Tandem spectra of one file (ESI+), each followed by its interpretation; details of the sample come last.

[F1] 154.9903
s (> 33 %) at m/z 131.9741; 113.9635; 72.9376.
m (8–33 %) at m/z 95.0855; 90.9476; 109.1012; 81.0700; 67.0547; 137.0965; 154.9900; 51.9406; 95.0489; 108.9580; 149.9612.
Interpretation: Reads as inorganic or metal-containing ion. The spectrum may be mixed. Elutes at 5.5 min. Energy setting: 30.

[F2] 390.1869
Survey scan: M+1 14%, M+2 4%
s (> 33 %) at m/z 132.1019 [C6H14NO2+]; 149.0234 [C8H5O3+]; 86.0966 [C5H12N+]; 84.0446 [C4H6NO+]; 102.0550 [C4H8NO2+].
m (8–33 %) at m/z 241.0820 [C10H13N2O5+ (loss of C6H15NO3)]; 231.0976 [C9H15N2O5+ (loss of C7H13NO3)]; 259.0922 [C10H15N2O6+ (loss of C6H13NO2)]; 372.1767 [C16H26N3O7+ (loss of H2O)]; 195.0764 [C9H11N2O3+ (loss of C7H17NO5)]; 167.0816 [C8H11N2O2+]; 213.0874 [C9H13N2O4+ (loss of C7H15NO4)]; 71.0860 [C5H11+]; 167.0336 [C8H7O4+].
Interpretation: [M+H]+ of C16H27N3O8; a weak lead is Glu-Glu-Leu, CC(C)CC(NC(=O)C(CCC(=O)O)NC(=O)C(N)CCC(=O)O)C(=O)O or something close to it. Class: Polypeptides. Elutes at 4.7 min. Energy setting: 30.
Structure candidates for C16H27N3O8 [M+H]+, most likely first: Glu-Glu-Leu, CC(C)CC(NC(=O)C(CCC(=O)O)NC(=O)C(N)CCC(=O)O)C(=O)O: 34%; Glu-Glu-Ile, CCC(C)C(NC(=O)C(CCC(=O)O)NC(=O)C(N)CCC(=O)O)C(=O)O: 10%; other: 56%

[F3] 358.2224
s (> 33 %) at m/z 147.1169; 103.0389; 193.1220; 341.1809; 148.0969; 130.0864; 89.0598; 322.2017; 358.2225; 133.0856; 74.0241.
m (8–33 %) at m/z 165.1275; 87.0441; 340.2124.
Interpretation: Precursor loses 2 H2O to 322.2017. Ranked ion formulas (unconfirmed): C18H32NO6+ (93% of fragment height). If right, neutral C18H31NO6, [M+H]+. If C18H32NO6+: peaks explained: 340.2124 C18H30NO5+, 322.2017 C18H28NO4+, 193.1220 C12H17O2+, 165.1275 C11H17O+, 148.0969 C6H14NO3+, 147.1169 C11H15+, 130.0864 C6H12NO2+, 103.0389 C4H7O3+, 89.0598 C4H9O2+, 87.0441 C4H7O2+, 74.0241 C2H4NO2+. The spectrum may be mixed. Elutes at 5.7 min. Energy setting: 30.

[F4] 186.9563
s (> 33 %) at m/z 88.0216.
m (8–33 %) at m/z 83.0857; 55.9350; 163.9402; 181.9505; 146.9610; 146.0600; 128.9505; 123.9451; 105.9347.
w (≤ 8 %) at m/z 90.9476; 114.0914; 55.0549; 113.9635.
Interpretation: Reads as inorganic or metal-containing ion. The spectrum may be mixed. Elutes at 4.8 min. Energy setting: 30.

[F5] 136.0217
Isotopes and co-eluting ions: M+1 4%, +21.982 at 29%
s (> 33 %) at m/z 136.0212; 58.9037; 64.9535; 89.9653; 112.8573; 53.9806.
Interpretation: Reads as inorganic or metal-containing ion. Elutes at 5.0 min. Energy setting: 30.

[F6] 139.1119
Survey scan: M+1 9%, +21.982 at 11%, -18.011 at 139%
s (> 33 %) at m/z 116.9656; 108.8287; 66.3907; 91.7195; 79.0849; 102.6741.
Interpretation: Composition C9H15O+; not identified further. Possibly formed in the source. Much of the strong signal is not assigned to this ion. Elutes at 5.7 min. Energy setting: 30.

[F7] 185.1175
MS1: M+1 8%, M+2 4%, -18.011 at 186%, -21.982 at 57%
s (> 33 %) at m/z 121.1011 [C9H13+ (loss of CH2O2 + H2O)]; 71.0497 [C4H7O+ (loss of C6H10O2)]; 168.0803; 81.0702 [C6H9+ (loss of C4H8O3)]; 139.1118 [C9H15O+ (loss of CH2O2)]; 117.9797.
m (8–33 %) at m/z 125.0597 [C7H9O2+ (loss of C3H8O)]; 123.1167 [C9H15+ (loss of CH2O3)]; 167.1065 [C10H15O2+ (loss of H2O)]; 144.0806; 116.9717; 69.0705 [C5H9+ (loss of C5H8O3)]; 126.0549; 95.0852 [C7H11+ (loss of C3H6O3)].
Interpretation: Ion C10H17O3+, likely [M+H]+ of C10H16O3; structure open. Elutes at 5.7 min. Energy setting: 30.

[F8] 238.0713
s (> 33 %) at m/z 105.0335 [C7H5O+ benzoyl].
m (8–33 %) at m/z 136.0759 [C8H10NO+ (loss of C3H2O4)]; 121.0646 [C8H9O+ (loss of C3H3NO4)]; 89.0599.
w (≤ 8 %) at m/z 88.0395 [C3H6NO2+ (loss of C8H6O3)]; 182.0812 [C9H12NO3+ (loss of C2O2)]; 123.0441; 165.0556; 133.0858; 220.0605; 220.0974; 192.1019; 116.0342; 69.9028.
Interpretation: [M+H]+ of C11H11NO5, probably Benzoyl-aspartic acid, O=C(O)CC(NC(=O)c1ccccc1)C(=O)O. Class: Carboxylic acids and derivatives. The spectrum may be mixed. Elutes at 5.7 min. Energy setting: 30.
Structure candidates for C11H11NO5 [M+H]+, most likely first: Benzoyl-aspartic acid, O=C(O)CC(NC(=O)c1ccccc1)C(=O)O: 72%; other: 28%

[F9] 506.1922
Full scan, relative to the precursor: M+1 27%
s (> 33 %) at m/z 315.1338 [C17H19N2O4+ (loss of C10H9NO3)]; 506.1913 [C27H28N3O7+ precursor]; 269.1283 [C16H17N2O2+]; 119.0730 [C8H9N+•].
m (8–33 %) at m/z 136.0757 [C8H10NO+]; 478.1967 [C26H28N3O6+ (loss of CO)]; 254.1178 [C16H16NO2+]; 252.1022 [C16H14NO2+]; 298.1075 [C17H16NO4+]; 461.1691 [C26H25N2O6+ (loss of CH3NO)]; 489.1658 [C27H25N2O7+ (loss of NH3)]; 146.0602 [C9H8NO+]; 316.1363.
w (≤ 8 %) at m/z 176.0699 [C10H10NO2+].
Interpretation: Tentative composition C27H28N3O7+. Class: Carboxylic acids and derivatives. Elutes at 5.3 min. Energy setting: 30.
Structure candidates for C27H27N3O7 [M+H]+, most likely first: NC1Cc2ccc(O)c(c2)Oc2ccc(cc2)CC(C(=O)O)NC(=O)C(Cc2ccc(O)cc2)NC1=O (in silico): 12%; other: 88%

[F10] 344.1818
s (> 33 %) at m/z 89.0597 [C4H9O2+]; 327.2014; 133.0858; 116.0705 [C5H10NO2+].
m (8–33 %) at m/z 201.1231 [C9H17N2O3+ (loss of C6H9NO3)]; 177.1122 [C8H17O4+ (loss of C7H9N3O2)]; 70.0657 [C4H8N+]; 86.0966 [C5H12N+].
w (≤ 8 %) at m/z 328.2053; 229.1185; 87.0441; 239.1486; 107.0703; 344.1839 [C15H26N3O6+ precursor].
Interpretation: Tentative composition C15H26N3O6+. The spectrum may be mixed. Elutes at 5.2 min. Energy setting: 30.

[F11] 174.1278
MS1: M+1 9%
s (> 33 %) at m/z 174.1276 [C12H16N+ precursor].
m (8–33 %) at m/z 132.0806 [C9H10N+ (loss of C3H6)]; 90.0548.
w (≤ 8 %) at m/z 118.0647 [C8H8N+ (loss of C4H8)]; 57.0705 [C4H9+ (loss of C8H7N)]; 87.0441; 85.0649; 86.0059; 159.1042 [C11H13N+•]; 128.0159; 158.0963 [C11H12N+ (loss of CH4)]; 145.0888 [C10H11N+•]; 88.0216; 132.0118.
Interpretation: [M+H]+ of C12H15N; best candidate, uncertain: 2,2,4-Trimethyl-1,2-dihydroquinoline, CC1=CC(C)(C)Nc2ccccc21. This scan alone may not settle the call. Elutes at 5.1 min. Energy setting: 30.
Structure candidates for C12H15N [M+H]+, most likely first: 2,2,4-Trimethyl-1,2-dihydroquinoline, CC1=CC(C)(C)Nc2ccccc21: 65%; other: 35%

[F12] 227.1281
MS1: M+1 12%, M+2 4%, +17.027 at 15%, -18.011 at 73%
s (> 33 %) at m/z 114.0912; 167.1065 [C10H15O2+ (loss of C2H4O2)]; 149.0963 [C10H13O+ (loss of C2H6O3)]; 209.1174 [C12H17O3+ (loss of H2O)]; 85.0649 [C5H9O+ (loss of C7H10O3)]; 131.0856 [C10H11+ (loss of C2H8O4)]; 191.1065 [C12H15O2+ (loss of 2 H2O)].
m (8–33 %) at m/z 163.1119 [C11H15O+ (loss of CH2O2 + H2O)]; 107.0854 [C8H11+ (loss of C4H8O4)]; 121.1008 [C9H13+ (loss of C3H6O4)]; 71.0495 [C4H7O+ (loss of C8H12O3)]; 145.1011 [C11H13+ (loss of CH6O4)]; 227.1273 [C12H19O4+ precursor]; 69.0704 [C5H9+ (loss of C7H10O4)].
Interpretation: Ion C12H19O4+, likely [M+H]+ of C12H18O4; structure open. Elutes at 5.7 min. Energy setting: 30.
Structure candidates for C12H18O4 [M+H]+, most likely first: 12-hydroxyjasmonic acid, O=C(O)CC1CCC(=O)C1CC=CCCO: 7%; 5-[2-(5-acetyloxolan-2-yl)ethyl]oxolan-2-one, CC(=O)C1CCC(CCC2CCC(=O)O2)O1: 5%; other: 88%

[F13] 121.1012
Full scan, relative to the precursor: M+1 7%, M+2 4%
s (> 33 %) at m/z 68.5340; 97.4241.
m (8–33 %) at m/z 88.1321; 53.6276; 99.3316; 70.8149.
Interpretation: Composition C9H13+; not identified further. Possibly formed in the source. Much of the strong signal is not assigned to this ion. Elutes at 5.7 min. Energy setting: 30.

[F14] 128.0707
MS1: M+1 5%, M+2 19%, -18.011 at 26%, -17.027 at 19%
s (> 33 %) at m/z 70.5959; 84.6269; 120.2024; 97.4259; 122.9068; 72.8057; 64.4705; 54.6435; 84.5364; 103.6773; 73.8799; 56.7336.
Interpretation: Tentative composition C6H10NO2+. Possibly formed in the source. Much of the strong signal is not assigned to this ion. Elutes at 5.8 min. Energy setting: 30.

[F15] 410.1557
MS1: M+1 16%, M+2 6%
s (> 33 %) at m/z 245.0766 [C9H13N2O6+ (loss of C9H11NO2)]; 217.0820 [C8H13N2O5+ (loss of C10H11NO3)]; 120.0809 [C8H10N+]; 166.0864 [C9H12NO2+]; 181.0606 [C8H9N2O3+].
m (8–33 %) at m/z 102.0549 [C4H8NO2+]; 84.0447 [C4H6NO+]; 88.0395 [C3H6NO2+]; 199.0711 [C8H11N2O4+]; 86.0965 [C5H12N+]; 70.0657 [C4H8N+]; 98.0238 [C4H4NO2+]; 136.0762 [C8H10NO+]; 70.9603.
Interpretation: [M+H]+ of C18H23N3O8; a weak lead is Asp-Glu-Phe, NC(CC(=O)O)C(=O)NC(CCC(=O)O)C(=O)NC(Cc1ccccc1)C(=O)O or something close to it. Class: Polypeptides. Elutes at 5.2 min. Energy setting: 30.
Structure candidates for C18H23N3O8 [M+H]+, most likely first: Asp-Glu-Phe, NC(CC(=O)O)C(=O)NC(CCC(=O)O)C(=O)NC(Cc1ccccc1)C(=O)O: 62%; other: 38%

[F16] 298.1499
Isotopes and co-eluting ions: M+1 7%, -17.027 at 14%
s (> 33 %) at m/z 117.0546 [C5H9O3+ (loss of C6H15NO5)].
m (8–33 %) at m/z 59.0497 [C3H7O+]; 103.0753 [C5H11O2+ (loss of C6H13NO6)]; 103.0389 [C4H7O3+ (loss of C7H17NO5)]; 223.1172 [C9H19O6+ (loss of C2H5NO2)]; 281.1229 [C11H21O8+ (loss of NH3)].
w (≤ 8 %) at m/z 161.0812 [C7H13O4+ (loss of C4H11NO4)]; 87.0443 [C4H7O2+]; 235.1176 [C10H19O6+ (loss of CH5NO2)]; 89.0601; 118.0582; 70.0655; 187.9349; 259.7108.
Interpretation: [M+NH4]+ of C11H20O8; best candidate, uncertain: COC(=O)COCCOCCOCCOCC(=O)O. Class: Carboxylic acids and derivatives. Elutes at 5.8 min. Energy setting: 30.
Structure candidates for C11H20O8 [M+NH4]+, most likely first: COC(=O)COCCOCCOCCOCC(=O)O: 56%; other: 44%

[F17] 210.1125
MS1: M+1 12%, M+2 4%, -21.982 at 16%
s (> 33 %) at m/z 210.1125 [C11H16NO3+ precursor]; 96.0443 [C5H6NO+ (loss of C6H10O2)].
w (≤ 8 %) at m/z 187.0079; 69.0706 [C5H9+ (loss of C6H7NO3)]; 73.0289 [C3H5O2+ (loss of C8H11NO)]; 175.0249; 182.0451; 73.0654 [C4H9O+ (loss of C7H7NO2)]; 71.0497 [C4H7O+ (loss of C7H9NO2)]; 192.1007; 55.0548 [C4H7+ (loss of C7H9NO3)]; 116.9662; 193.0978; 104.9827.
Interpretation: Tentative composition C11H16NO3+. Elutes at 5.1 min. Energy setting: 30.
Structure candidates for C11H15NO3 [M+H]+, most likely first: 6-(4-oxo-1-pyridinyl)hexanoic acid, O=C(O)CCCCCn1ccc(=O)cc1: 11%; 6-pyridin-3-yloxyhexanoic acid, O=C(O)CCCCCOc1cccnc1: 5%; other: 84%

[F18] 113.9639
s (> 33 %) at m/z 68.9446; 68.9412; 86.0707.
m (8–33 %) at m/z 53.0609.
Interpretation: Reads as inorganic or metal-containing ion. The spectrum may be mixed. Elutes at 5.7 min. Energy setting: 30.

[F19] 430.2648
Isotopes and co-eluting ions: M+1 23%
s (> 33 %) at m/z 430.2657 [C18H40NO10+ precursor]; 87.0441 [C4H7O2+]; 103.0388 [C4H7O3+]; 67.8957.
m (8–33 %) at m/z 89.0597 [C4H9O2+]; 385.2049; 133.0860; 367.1982; 147.0653 [C6H11O4+]; 177.1118 [C8H17O4+]; 72.0812; 86.0966; 395.2275 [C18H35O9+ (loss of H2O + NH3)].
w (≤ 8 %) at m/z 70.0657.
Interpretation: Ion C18H40NO10+, likely [M+NH4]+ of C18H36O10; structure open. This scan alone may not settle the call. Elutes at 5.8 min. Energy setting: 30.
Structure candidates for C18H36O10 [M+NH4]+, most likely first: COC(=O)CCOCCOCCOCCOCCOCCOCCOCCO: 8%; CCOC(=O)COCCOCCOCCOCCOCCOCCOCCO: 6%; other: 86%

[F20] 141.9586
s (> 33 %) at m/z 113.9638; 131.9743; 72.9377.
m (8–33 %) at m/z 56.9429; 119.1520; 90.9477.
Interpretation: Reads as inorganic or metal-containing ion. Elutes at 5.5 min. Energy setting: 30.

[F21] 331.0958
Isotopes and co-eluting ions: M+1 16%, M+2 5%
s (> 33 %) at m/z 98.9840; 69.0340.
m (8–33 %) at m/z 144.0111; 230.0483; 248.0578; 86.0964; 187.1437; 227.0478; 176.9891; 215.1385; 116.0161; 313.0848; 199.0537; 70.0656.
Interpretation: Precursor loses H2O to 313.0848. Small ions: 86.0964 C5H12N+, 70.0656 C4H8N+, 69.0340 C4H5O+. Possible markers: 86.0964 (leucine or isoleucine immonium). Elutes at 5.5 min. Energy setting: 30.

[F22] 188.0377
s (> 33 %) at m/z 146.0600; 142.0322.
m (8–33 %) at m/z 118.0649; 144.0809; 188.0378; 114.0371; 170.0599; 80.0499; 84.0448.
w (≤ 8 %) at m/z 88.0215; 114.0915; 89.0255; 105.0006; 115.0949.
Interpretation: Tentative composition C7H10NO3S+. Much of the strong signal is not assigned to this ion. The spectrum may be mixed. Elutes at 4.8 min. Energy setting: 30.

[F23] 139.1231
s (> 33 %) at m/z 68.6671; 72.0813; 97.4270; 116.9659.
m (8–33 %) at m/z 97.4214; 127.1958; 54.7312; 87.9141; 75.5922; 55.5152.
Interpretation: Tentative composition C8H15N2+. Much of the strong signal is not assigned to this ion. The spectrum may be mixed. Elutes at 4.6 min. Energy setting: 30.

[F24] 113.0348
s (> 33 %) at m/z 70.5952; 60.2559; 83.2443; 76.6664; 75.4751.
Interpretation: Tentative composition C4H5N2O2+. Possibly formed in the source. Much of the strong signal is not assigned to this ion. The spectrum may be mixed. Elutes at 4.9 min. Energy setting: 30.

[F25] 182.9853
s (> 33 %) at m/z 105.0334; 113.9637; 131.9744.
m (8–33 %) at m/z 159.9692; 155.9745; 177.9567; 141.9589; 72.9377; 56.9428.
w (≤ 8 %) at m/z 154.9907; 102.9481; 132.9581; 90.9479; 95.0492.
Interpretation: Reads as inorganic or metal-containing ion. The spectrum may be mixed. Elutes at 5.8 min. Energy setting: 30.

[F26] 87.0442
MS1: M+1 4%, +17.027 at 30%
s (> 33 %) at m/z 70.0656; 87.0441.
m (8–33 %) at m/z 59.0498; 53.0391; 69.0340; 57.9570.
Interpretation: Precursor loses H2O to 69.0340, CO to 59.0498. Small ions: 69.0340 C4H5O+, 59.0498 C3H7O+, 53.0391 C4H5+. Elutes at 5.6 min. Energy setting: 30.

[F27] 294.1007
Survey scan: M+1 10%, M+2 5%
s (> 33 %) at m/z 119.0161 [C4H7O2S+ (loss of C7H13NO4)]; 191.0373 [C7H11O4S+ (loss of C4H9NO2)]; 150.0776.
m (8–33 %) at m/z 208.0639 [C7H14NO4S+ (loss of C4H6O2)]; 136.0757 [C8H10NO+ (loss of C3H10O5S)]; 162.0581 [C6H12NO2S+ (loss of C5H8O4)]; 190.0524 [C7H12NO3S+ (loss of C4H8O3)]; 278.1132; 87.0441 [C4H7O2+]; 276.0893 [C11H18NO5S+ (loss of H2O)]; 84.0808 [C5H10N+]; 294.1006 [C11H20NO6S+ precursor]; 86.0967 [C5H12N+]; 69.0340 [C4H5O+].
Interpretation: Tentative composition C11H20NO6S+. Elutes at 4.9 min. Energy setting: 30.
Structure candidates for C11H19NO6S [M+H]+, most likely first: CC(CC(=O)O)OC(=O)C(N)CSC(C)CC(=O)O: 31%; C=CS(=O)(=O)CCOC(=O)NC(CC(C)C)C(=O)O: 6%; other: 63%

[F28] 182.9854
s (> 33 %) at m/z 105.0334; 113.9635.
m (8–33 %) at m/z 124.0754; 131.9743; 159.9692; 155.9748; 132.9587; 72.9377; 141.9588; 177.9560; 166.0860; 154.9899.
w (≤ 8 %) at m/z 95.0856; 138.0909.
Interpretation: Reads as inorganic or metal-containing ion. The spectrum may be mixed. Elutes at 5.2 min. Energy setting: 30.

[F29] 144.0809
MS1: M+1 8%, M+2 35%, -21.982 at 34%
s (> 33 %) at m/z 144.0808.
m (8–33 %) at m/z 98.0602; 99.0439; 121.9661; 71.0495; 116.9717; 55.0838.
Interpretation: Tentative composition C10H10N+. Possibly formed in the source. Elutes at 5.4 min. Energy setting: 30.

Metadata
Acquired on: Thermo Scientific Q Exactive Plus
Repository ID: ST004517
